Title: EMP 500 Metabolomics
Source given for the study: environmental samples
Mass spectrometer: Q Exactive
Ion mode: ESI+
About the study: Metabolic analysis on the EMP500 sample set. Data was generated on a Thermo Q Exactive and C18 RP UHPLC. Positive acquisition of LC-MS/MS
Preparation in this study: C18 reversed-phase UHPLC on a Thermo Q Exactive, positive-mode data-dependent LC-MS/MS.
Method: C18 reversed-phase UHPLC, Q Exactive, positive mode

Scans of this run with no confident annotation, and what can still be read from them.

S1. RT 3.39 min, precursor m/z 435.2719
67.0546|4% (C5H7+),93.0699|5% (C7H9+),95.0854|6% (C7H11+),97.1012|4% (C7H13+),107.0854|5% (C8H11+),109.1011|8% (C8H13+),125.0961|8% (C8H13O+),189.1123|5% (C9H17O4+),227.1272|8% (C12H19O4+),229.1425|5% (C12H21O4+),245.1378|4% (C12H21O5+),319.1878|14%,399.2439|4%,435.2741|100% (precursor)
Interpretation: Tentative composition C25H39O6+. This scan alone may not settle the call.

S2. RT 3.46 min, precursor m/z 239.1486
59.0495|17% (C3H7O+),73.0286|15% (C3H5O2+),81.0701|5% (C6H9+),89.0597|100% (C4H9O2+),93.0699|5% (C7H9+),95.0490|4% (C6H7O+),95.0855|5% (C7H11+),105.0335|33% (C7H5O+),133.0859|36% (C6H13O3+),153.0911|4% (C9H13O2+ loss of CH10O4),163.0753|30%,195.1228|10% (C8H19O5+ loss of C2H4O),221.1536|5%,239.1461|6% (precursor)
Interpretation: Tentatively pentaethylene glycol, OCCOCCOCCOCCOCCO (C10H22O6, [M+H]+).
Possible structures for C10H22O6 [M+H]+ (probability): pentaethylene glycol, OCCOCCOCCOCCOCCO: 0.64 | not listed: 0.36

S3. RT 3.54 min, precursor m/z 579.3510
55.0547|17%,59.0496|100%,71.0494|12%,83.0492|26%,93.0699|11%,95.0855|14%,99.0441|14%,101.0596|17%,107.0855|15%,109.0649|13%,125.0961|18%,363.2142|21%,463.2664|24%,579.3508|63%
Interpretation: By mass alone: 125.0961 C8H13O+, 109.0649 C7H9O+, 107.0855 C8H11+, 101.0596 C5H9O2+, 99.0441 C5H7O2+, 95.0855 C7H11+, 93.0699 C7H9+, 83.0492 C5H7O+, 71.0494 C4H7O+, 59.0496 C3H7O+, 55.0547 C4H7+. Candidate ion formulas, none certain: C30H52NaO9+ (score 0.11, explains 100%). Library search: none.

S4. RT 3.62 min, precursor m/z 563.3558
55.0547|10% (C4H7+),59.0496|24% (C3H7O+),71.0494|9% (C4H7O+),81.0701|9% (C6H9+),83.0494|15% (C5H7O+),93.0700|11% (C7H9+),95.0856|11% (C7H11+),99.0440|9% (C5H7O2+),107.0855|19% (C8H11+),109.0649|10% (C7H9O+),125.0962|23% (C8H13O+),143.1073|9% (C8H15O2+),447.2738|15% (C24H40NaO6+),563.3572|100% (precursor)
Interpretation: Tentative composition C30H52NaO8+. This spectrum alone may not be enough to confirm it.

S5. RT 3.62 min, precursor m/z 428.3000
59.0495|80% (C3H7O+),70.0653|43%,71.0494|51% (C4H7O+),93.0699|60% (C7H9+),95.0855|49% (C7H11+),99.0440|100% (C5H7O2+),107.0855|75% (C8H11+),109.0647|38% (C7H9O+),125.0960|95% (C8H13O+),143.1066|45% (C8H15O2+),205.1223|37% (C13H17O2+),223.1325|51% (C13H19O3+),375.2536|39% (C23H35O4+ loss of 2 H2O + NH3),393.2652|39% (C23H37O5+ loss of H2O + NH3)
Interpretation: Tentative composition C23H42NO6+.

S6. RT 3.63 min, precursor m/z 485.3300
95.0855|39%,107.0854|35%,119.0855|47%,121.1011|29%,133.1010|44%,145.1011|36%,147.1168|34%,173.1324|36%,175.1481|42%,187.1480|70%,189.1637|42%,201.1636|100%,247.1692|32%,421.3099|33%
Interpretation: By mass alone: 173.1324 C13H17+, 147.1168 C11H15+, 145.1011 C11H13+, 133.1010 C10H13+, 121.1011 C9H13+, 119.0855 C9H11+, 107.0854 C8H11+, 95.0855 C7H11+. Formula: undetermined. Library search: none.

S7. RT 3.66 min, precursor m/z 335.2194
81.0701|8% (C6H9+),93.0699|10% (C7H9+),95.0855|10% (C7H11+),99.0806|7% (C6H11O+),105.0700|6% (C8H9+),107.0855|8% (C8H11+),109.1010|6% (C8H13+),119.0855|9% (C9H11+),121.1008|6% (C9H13+),125.0961|8% (C8H13O+),133.1012|7% (C10H13+),176.0708|8%,189.1122|6% (C9H17O4+),335.2189|100% (precursor)
Interpretation: Tentative composition C18H32NaO4+.

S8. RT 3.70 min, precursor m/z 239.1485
59.0495|11% (C3H7O+),69.0701|4% (C5H9+),73.0286|12% (C3H5O2+),81.0699|9% (C6H9+),89.0597|100% (C4H9O2+),95.0855|10% (C7H11+),105.0335|21% (C7H5O+),109.1012|5% (C8H13+),133.0858|36% (C6H13O3+),140.1069|5%,153.0908|5% (C9H13O2+ loss of CH10O4),163.0753|21%,195.1228|9% (C8H19O5+ loss of C2H4O),211.2057|6%
Interpretation: Tentatively pentaethylene glycol, OCCOCCOCCOCCOCCO (C10H22O6, [M+H]+). Class: Organooxygen compounds.
Possible structures for C10H22O6 [M+H]+ (probability): pentaethylene glycol, OCCOCCOCCOCCOCCO: 0.64 | not listed: 0.36

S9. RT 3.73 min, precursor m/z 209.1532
71.0494|54% (C4H7O+),84.9597|87%,93.0699|55% (C7H9+),95.0854|92% (C7H11+),99.0440|62% (C5H7O2+),107.0854|74% (C8H11+),109.1011|56% (C8H13+),123.0803|100% (C8H11O+ loss of C5H10O),125.0961|66% (C8H13O+ loss of C5H8O),133.1012|61% (C10H13+ loss of C3H8O2),135.1167|57% (C10H15+ loss of C3H6O2),151.1117|86% (C10H15O+ loss of C3H6O),153.1273|87% (C10H17O+ loss of C3H4O),209.1539|63% (precursor)
Interpretation: Likely formula C13H20O2 ([M+H]+, ion C13H21O2+).
Possible structures for C13H20O2 [M+H]+ (probability): CC(=O)C=CC12OC1(C)CCCC2(C)C: 0.14 | hydroxy-beta-ionone, CC(=O)C=CC1=C(C)CC(O)CC1(C)C: 0.09 | not listed: 0.77

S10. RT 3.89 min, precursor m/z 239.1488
59.0496|10% (C3H7O+),73.0286|14% (C3H5O2+),81.0699|4%,87.0440|4% (C4H7O2+),89.0597|100% (C4H9O2+),95.0856|4% (C7H11+),105.0334|20% (C7H5O+),133.0859|38% (C6H13O3+),139.0515|4%,163.0753|19%,177.1145|4%,186.1087|4%,195.1236|9% (C8H19O5+ loss of C2H4O),239.1466|5% (precursor)
Interpretation: Tentatively pentaethylene glycol, OCCOCCOCCOCCOCCO (C10H22O6, [M+H]+). Class: Organooxygen compounds.
Possible structures for C10H22O6 [M+H]+ (probability): pentaethylene glycol, OCCOCCOCCOCCOCCO: 0.65 | not listed: 0.35

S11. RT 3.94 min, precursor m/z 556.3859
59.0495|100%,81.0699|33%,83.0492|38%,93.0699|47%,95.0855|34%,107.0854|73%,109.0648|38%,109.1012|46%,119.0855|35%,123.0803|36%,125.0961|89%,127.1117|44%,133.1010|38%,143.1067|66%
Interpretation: By mass alone: 143.1067 C8H15O2+, 133.1010 C10H13+, 127.1117 C8H15O+, 125.0961 C8H13O+, 119.0855 C9H11+, 109.1012 C8H13+, 109.0648 C7H9O+, 107.0854 C8H11+, 95.0855 C7H11+, 93.0699 C7H9+, 83.0492 C5H7O+, 81.0699 C6H9+, 59.0495 C3H7O+. Candidate ion formulas, none certain: C30H54NO8+ (score 0.21, explains 100%). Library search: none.

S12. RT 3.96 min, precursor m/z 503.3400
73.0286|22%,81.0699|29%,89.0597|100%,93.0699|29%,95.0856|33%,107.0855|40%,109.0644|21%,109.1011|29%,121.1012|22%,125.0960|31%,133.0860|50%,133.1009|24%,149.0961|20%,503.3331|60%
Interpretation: By mass alone: 149.0961 C10H13O+, 133.1009 C10H13+, 133.0860 C6H13O3+, 125.0960 C8H13O+, 121.1012 C9H13+, 109.1011 C8H13+, 107.0855 C8H11+, 95.0856 C7H11+, 93.0699 C7H9+, 89.0597 C4H9O2+, 81.0699 C6H9+, 73.0286 C3H5O2+. Possible markers: 133.0860 (polyethylene glycol unit), 89.0597 (polyethylene glycol unit). Candidate ion formulas, none certain: C27H51O6S+ (score 0.35, explains 100%). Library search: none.

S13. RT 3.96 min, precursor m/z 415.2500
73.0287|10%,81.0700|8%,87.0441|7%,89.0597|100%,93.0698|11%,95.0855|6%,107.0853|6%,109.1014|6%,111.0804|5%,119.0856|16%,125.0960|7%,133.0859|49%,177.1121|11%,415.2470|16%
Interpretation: Candidate ion formulas, none certain: C22H39O5S+ (score 0.73, explains 100%). Under C22H39O5S+: main product ions: 125.0960 C8H13O+, 119.0856 C9H11+, 111.0804 C7H11O+, 109.1014 C8H13+, 107.0853 C8H11+, 95.0855 C7H11+, 93.0698 C7H9+, 87.0441 C4H7O2+, 81.0700 C6H9+, 73.0287 C3H5O2+. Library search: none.

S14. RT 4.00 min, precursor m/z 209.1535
71.0494|39% (C4H7O+),84.9597|100%,87.0441|64% (C4H7O2+),93.0699|54% (C7H9+),95.0855|45% (C7H11+),99.0441|54% (C5H7O2+),107.0857|38% (C8H11+),109.1012|42% (C8H13+),123.0804|88% (C8H11O+ loss of C5H10O),133.1011|66% (C10H13+ loss of C3H8O2),150.0661|80%,151.1118|84% (C10H15O+ loss of C3H6O),168.0771|38%,209.1536|100% (precursor)
Interpretation: Likely formula C13H20O2 ([M+H]+, ion C13H21O2+).
Possible structures for C13H20O2 [M+H]+ (probability): CC(=O)C=CC12OC1(C)CCCC2(C)C: 0.07 | CC(=O)C=CC1C(C)=CC(O)CC1(C)C: 0.06 | not listed: 0.87

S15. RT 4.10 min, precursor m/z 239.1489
59.0496|10% (C3H7O+),73.0286|15% (C3H5O2+),81.0700|5% (C6H9+),89.0597|100% (C4H9O2+),95.0855|5% (C7H11+),105.0335|34% (C7H5O+),107.0702|3%,109.1012|3%,133.0859|39% (C6H13O3+),151.0967|4%,163.0753|15%,177.1125|3%,195.1228|11% (C8H19O5+ loss of C2H4O),239.1493|5% (precursor)
Interpretation: Likely pentaethylene glycol, OCCOCCOCCOCCOCCO or a close isomer (C10H22O6, [M+H]+).
Possible structures for C10H22O6 [M+H]+ (probability): pentaethylene glycol, OCCOCCOCCOCCOCCO: 0.32 | not listed: 0.68

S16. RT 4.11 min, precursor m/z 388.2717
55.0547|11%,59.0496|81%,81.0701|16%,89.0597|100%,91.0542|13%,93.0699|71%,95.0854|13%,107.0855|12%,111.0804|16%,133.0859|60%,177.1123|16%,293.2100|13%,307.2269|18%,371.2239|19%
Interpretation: By mass alone: 133.0859 C6H13O3+, 111.0804 C7H11O+, 107.0855 C8H11+, 95.0854 C7H11+, 93.0699 C7H9+, 91.0542 C7H7+, 89.0597 C4H9O2+, 81.0701 C6H9+, 59.0496 C3H7O+, 55.0547 C4H7+. Possible markers: 133.0859 (polyethylene glycol unit), 89.0597 (polyethylene glycol unit). Formula: undetermined. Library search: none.

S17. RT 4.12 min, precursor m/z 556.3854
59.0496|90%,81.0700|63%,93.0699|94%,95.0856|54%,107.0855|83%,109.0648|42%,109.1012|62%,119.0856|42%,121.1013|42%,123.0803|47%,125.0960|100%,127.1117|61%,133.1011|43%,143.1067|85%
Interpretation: By mass alone: 143.1067 C8H15O2+, 133.1011 C10H13+, 127.1117 C8H15O+, 125.0960 C8H13O+, 123.0803 C8H11O+, 121.1013 C9H13+, 119.0856 C9H11+, 109.1012 C8H13+, 109.0648 C7H9O+, 107.0855 C8H11+, 95.0856 C7H11+, 93.0699 C7H9+, 81.0700 C6H9+, 59.0496 C3H7O+. Candidate ion formulas, none certain: C30H54NO8+ (score 0.41, explains 100%). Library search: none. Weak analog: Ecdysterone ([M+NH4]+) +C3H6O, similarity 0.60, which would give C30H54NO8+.

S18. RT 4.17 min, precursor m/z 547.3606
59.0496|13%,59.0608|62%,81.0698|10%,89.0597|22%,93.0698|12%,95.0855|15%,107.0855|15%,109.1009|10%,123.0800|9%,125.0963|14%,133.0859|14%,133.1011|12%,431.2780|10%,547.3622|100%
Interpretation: By mass alone: 133.1011 C10H13+, 133.0859 C6H13O3+, 125.0963 C8H13O+, 109.1009 C8H13+, 107.0855 C8H11+, 95.0855 C7H11+, 93.0698 C7H9+, 89.0597 C4H9O2+, 81.0698 C6H9+, 59.0608 C2H7N2+, 59.0496 C3H7O+. Possible markers: 133.0859 (polyethylene glycol unit), 89.0597 (polyethylene glycol unit). Formula: undetermined. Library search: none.

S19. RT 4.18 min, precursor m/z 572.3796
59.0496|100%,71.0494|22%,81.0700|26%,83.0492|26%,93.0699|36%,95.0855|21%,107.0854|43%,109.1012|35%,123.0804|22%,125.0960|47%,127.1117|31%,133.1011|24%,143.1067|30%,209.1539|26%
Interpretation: Candidate ion formulas, none certain: C30H54NO9+ (score 0.76, explains 100%). Under C30H54NO9+: assigned ions: 209.1539 C13H21O2+, 143.1067 C8H15O2+, 133.1011 C10H13+, 127.1117 C8H15O+, 125.0960 C8H13O+, 123.0804 C8H11O+, 109.1012 C8H13+, 107.0854 C8H11+, 95.0855 C7H11+, 93.0699 C7H9+, 83.0492 C5H7O+, 81.0700 C6H9+, 71.0494 C4H7O+, 59.0496 C3H7O+. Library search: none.

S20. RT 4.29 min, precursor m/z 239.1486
59.0495|7% (C3H7O+),73.0286|16% (C3H5O2+),81.0700|3%,87.0440|3%,89.0597|100% (C4H9O2+),95.0853|3%,105.0334|17% (C7H5O+),133.0859|39% (C6H13O3+),151.0962|4%,163.0753|14%,177.1127|3%,192.1746|5%,195.1229|11% (C8H19O5+ loss of C2H4O),239.1468|5% (precursor)
Interpretation: Likely pentaethylene glycol, OCCOCCOCCOCCOCCO or a close isomer (C10H22O6, [M+H]+). Class: Organooxygen compounds.
Possible structures for C10H22O6 [M+H]+ (probability): pentaethylene glycol, OCCOCCOCCOCCOCCO: 0.33 | not listed: 0.67

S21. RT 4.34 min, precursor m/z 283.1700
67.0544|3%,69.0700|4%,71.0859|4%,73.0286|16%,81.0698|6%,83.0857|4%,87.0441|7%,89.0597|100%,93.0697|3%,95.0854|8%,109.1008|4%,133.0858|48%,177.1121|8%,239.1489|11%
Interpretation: By mass alone: 133.0858 C6H13O3+, 95.0854 C7H11+, 89.0597 C4H9O2+, 87.0441 C4H7O2+, 81.0698 C6H9+, 73.0286 C3H5O2+. Possible markers: 133.0858 (polyethylene glycol unit), 89.0597 (polyethylene glycol unit). Formula: undetermined. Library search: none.

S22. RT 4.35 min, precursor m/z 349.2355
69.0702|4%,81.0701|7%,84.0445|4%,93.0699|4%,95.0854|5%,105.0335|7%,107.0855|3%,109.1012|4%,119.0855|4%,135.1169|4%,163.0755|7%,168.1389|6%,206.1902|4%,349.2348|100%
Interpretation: By mass alone: 168.1389 C10H18NO+, 135.1169 C10H15+, 119.0855 C9H11+, 109.1012 C8H13+, 107.0855 C8H11+, 95.0854 C7H11+, 93.0699 C7H9+, 84.0445 C4H6NO+, 81.0701 C6H9+, 69.0702 C5H9+. Possible markers: 84.0445 (glutamate or glutamine fragment). Formula: undetermined. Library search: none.

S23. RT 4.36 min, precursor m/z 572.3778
59.0496|100% (C3H7O+),81.0700|25% (C6H9+),83.0492|26% (C5H7O+),89.0597|63% (C4H9O2+),93.0699|44% (C7H9+),107.0855|38% (C8H11+),109.1011|60% (C8H13+),123.0803|31% (C8H11O+),125.0960|38% (C8H13O+),127.1117|34% (C8H15O+),133.0858|31% (C6H13O3+),143.1064|28% (C8H15O2+),151.1116|33% (C10H15O+),209.1533|33% (C13H21O2+)
Interpretation: Tentative composition C30H54NO9+. Another ion of the same compound would help confirm this.

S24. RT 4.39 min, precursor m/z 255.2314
57.0703|82% (C4H9+),69.0701|77% (C5H9+),71.0857|46% (C5H11+),81.0700|54% (C6H9+),83.0856|76% (C6H11+),87.0441|76% (C4H7O2+),89.0597|100%,95.0854|60% (C7H11+),97.1012|54% (C7H13+),121.1009|50% (C9H13+),133.0858|61%,135.1168|49% (C10H15+),149.1324|52%,239.1489|49%
Interpretation: Likely formula C16H30O2 ([M+H]+, ion C16H31O2+).

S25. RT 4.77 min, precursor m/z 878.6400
57.0704|37% (C4H9+),69.0702|5% (C5H9+),71.0858|39% (C5H11+),73.0650|9% (C4H9O+),85.1013|24% (C6H13+),87.0441|19% (C4H7O2+),89.0597|100% (C4H9O2+),99.1167|3%,111.1169|4%,117.0910|12% (C6H13O2+),131.0703|5% (C6H11O3+),133.0859|57% (C6H13O3+),177.1122|14% (C8H17O4+),447.3471|5% (C28H47O4+)
Interpretation: [M+NH4]+ of C43H88O16; a weak lead is CCCCCCCCCCCCCOCCOCCOCCOCCOCCOCCOCCOCCOCCOCCOCCOCCOCCOCCOCCO or something close to it.
Possible structures for C43H88O16 [M+NH4]+ (probability): CCCCCCCCCCCCCOCCOCCOCCOCCOCCOCCOCCOCCOCCOCCOCCOCCOCCOCCOCCO: 0.28 | CC(C)CCCCCCCCCCOCCOCCOCCOCCOCCOCCOCCOCCOCCOCCOCCOCCOCCOCCOCCO: 0.07 | not listed: 0.65

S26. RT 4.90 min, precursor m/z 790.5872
57.0703|29% (C4H9+),69.0701|3%,71.0857|31% (C5H11+),73.0650|8% (C4H9O+),85.1012|21% (C6H13+),87.0440|14% (C4H7O2+),89.0597|100% (C4H9O2+),99.1168|4%,113.1324|3%,117.0909|8% (C6H13O2+),131.0702|4%,133.0858|53% (C6H13O3+),177.1120|15% (C8H17O4+),221.1384|3%
Interpretation: Likely formula C39H80O14 ([M+NH4]+, ion C39H84NO14+).
Possible structures for C39H80O14 [M+NH4]+ (probability): CCCCCCCCCCCCCOCCOCCOCCOCCOCCOCCOCCOCCOCCOCCOCCOCCOCCO: 0.26 | CC(C)CCCCCCCCCCOCCOCCOCCOCCOCCOCCOCCOCCOCCOCCOCCOCCOCCO: 0.05 | not listed: 0.69

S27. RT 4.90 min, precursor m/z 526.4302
57.0703|36% (C4H9+),69.0701|4%,71.0857|40% (C5H11+),73.0650|3%,85.1012|27% (C6H13+),87.0441|3%,89.0596|100%,99.1167|5% (C7H15+),113.1323|3%,117.0909|4%,133.0858|64%,177.1120|17%,327.2007|15% (C14H31O8+),509.4041|7% (C27H57O8+ loss of NH3)
Interpretation: [M+NH4]+ of C27H56O8; a weak lead is CCCCCCCCCCCCCOCCOCCOCCOCCOCCOCCOCCO or something close to it.
Possible structures for C27H56O8 [M+NH4]+ (probability): CCCCCCCCCCCCCOCCOCCOCCOCCOCCOCCOCCO: 0.69 | CC(C)CCCCCCCCCCOCCOCCOCCOCCOCCOCCOCCO: 0.04 | not listed: 0.27

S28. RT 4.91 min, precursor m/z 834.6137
57.0703|29% (C4H9+),69.0702|3%,71.0858|30% (C5H11+),73.0650|8% (C4H9O+),85.1012|19% (C6H13+),87.0440|16% (C4H7O2+),89.0597|100% (C4H9O2+),99.1167|4%,113.1323|3%,117.0909|9% (C6H13O2+),131.0703|4% (C6H11O3+),133.0858|53% (C6H13O3+),177.1120|14% (C8H17O4+),183.2105|3%
Interpretation: Likely formula C41H84O15 ([M+NH4]+, ion C41H88NO15+).
Possible structures for C41H84O15 [M+NH4]+ (probability): CCCCCCCCCCCCCOCCOCCOCCOCCOCCOCCOCCOCCOCCOCCOCCOCCOCCOCCO: 0.28 | CC(C)CCCCCCCCCCOCCOCCOCCOCCOCCOCCOCCOCCOCCOCCOCCOCCOCCOCCO: 0.06 | not listed: 0.66

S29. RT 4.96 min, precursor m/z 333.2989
57.0703|83% (C4H9+),69.0702|2%,71.0858|78% (C5H11+),72.0891|2%,85.1012|45% (C6H13+),89.0597|100%,90.0630|2%,91.0542|2%,99.1167|4% (C7H15+),107.0702|6% (C4H11O3+),113.1324|2%,133.0858|18%,149.0596|4%,151.0965|50% (C6H15O4+)
Interpretation: [M+H]+ of C19H40O4; a weak lead is 2-[2-(2-tridecoxyethoxy)ethoxy]ethanol, CCCCCCCCCCCCCOCCOCCOCCO or something close to it.
Possible structures for C19H40O4 [M+H]+ (probability): 2-[2-(2-tridecoxyethoxy)ethoxy]ethanol, CCCCCCCCCCCCCOCCOCCOCCO: 0.65 | 2-[2-[2-(11-methyldodecoxy)ethoxy]ethoxy]ethanol, CC(C)CCCCCCCCCCOCCOCCOCCO: 0.04 | not listed: 0.31
